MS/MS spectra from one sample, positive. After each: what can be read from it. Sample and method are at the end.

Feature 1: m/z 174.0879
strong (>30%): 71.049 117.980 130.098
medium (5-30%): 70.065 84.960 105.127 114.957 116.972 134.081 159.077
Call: Ion formula probably C6H12N3O3+. RT 1.8 min.
Peaks:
- 134.081 C5H12NO3+ (loss of CN2)
- 130.098 C5H12N3O+ (loss of CO2)
- 71.049 C4H7O+ (loss of C2H5N3O2)
- 70.065 C4H8N+ (loss of C2H4N2O3)
Chance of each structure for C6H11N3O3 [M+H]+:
- 2-oxoarginine, N=C(N)NCCCC(=O)C(=O)O: 33%
- none of these: 67%

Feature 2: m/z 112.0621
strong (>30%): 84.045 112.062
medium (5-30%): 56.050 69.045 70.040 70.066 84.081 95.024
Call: The ion is C3H6N5+. RT 2.3 min.

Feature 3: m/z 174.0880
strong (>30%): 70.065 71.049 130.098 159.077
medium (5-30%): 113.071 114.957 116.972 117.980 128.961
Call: Ion formula probably C6H12N3O3+. RT 1.7 min.
Peaks:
- 130.098 C5H12N3O+ (loss of CO2)
- 113.071 C5H9N2O+ (loss of CH3NO2)
- 71.049 C4H7O+ (loss of C2H5N3O2)
- 70.065 C4H8N+ (loss of C2H4N2O3)
Chance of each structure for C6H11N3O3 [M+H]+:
- 2-oxoarginine, N=C(N)NCCCC(=O)C(=O)O: 33%
- none of these: 67%

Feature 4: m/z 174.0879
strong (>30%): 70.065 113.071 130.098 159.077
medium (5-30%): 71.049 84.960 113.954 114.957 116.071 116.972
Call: Ion formula probably C6H12N3O3+. RT 2.2 min.
Peaks:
- 130.098 C5H12N3O+ (loss of CO2)
- 116.071 C5H10NO2+ (loss of CH2N2O)
- 113.071 C5H9N2O+ (loss of CH3NO2)
- 71.049 C4H7O+ (loss of C2H5N3O2)
- 70.065 C4H8N+ (loss of C2H4N2O3)
Chance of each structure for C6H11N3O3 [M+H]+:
- 2-oxoarginine, N=C(N)NCCCC(=O)C(=O)O: 33%
- none of these: 67%

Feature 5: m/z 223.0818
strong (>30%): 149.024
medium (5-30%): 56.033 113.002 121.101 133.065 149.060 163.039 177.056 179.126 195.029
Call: No annotation. RT 2.2 min.

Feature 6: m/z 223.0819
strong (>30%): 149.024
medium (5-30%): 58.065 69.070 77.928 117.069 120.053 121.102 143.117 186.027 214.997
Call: Low-mass fragments fit 58.065 C3H8N+. RT 2.0 min.

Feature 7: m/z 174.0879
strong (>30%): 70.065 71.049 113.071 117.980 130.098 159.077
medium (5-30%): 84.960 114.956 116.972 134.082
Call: Ion formula probably C6H12N3O3+. RT 2.1 min.
Peaks:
- 134.082 C5H12NO3+ (loss of CN2)
- 130.098 C5H12N3O+ (loss of CO2)
- 113.071 C5H9N2O+ (loss of CH3NO2)
- 71.049 C4H7O+ (loss of C2H5N3O2)
- 70.065 C4H8N+ (loss of C2H4N2O3)
Chance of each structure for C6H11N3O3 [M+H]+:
- 2-oxoarginine, N=C(N)NCCCC(=O)C(=O)O: 33%
- none of these: 67%

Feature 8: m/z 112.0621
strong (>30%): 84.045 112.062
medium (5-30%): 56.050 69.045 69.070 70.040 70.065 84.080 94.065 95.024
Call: The ion is C3H6N5+. RT 2.3 min.

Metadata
Acquired on: Q Exactive
Preparation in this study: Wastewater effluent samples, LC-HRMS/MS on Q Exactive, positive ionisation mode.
Material: wastewater effluent
Method: positive mode LC-MS/MS Q Exactive
Study: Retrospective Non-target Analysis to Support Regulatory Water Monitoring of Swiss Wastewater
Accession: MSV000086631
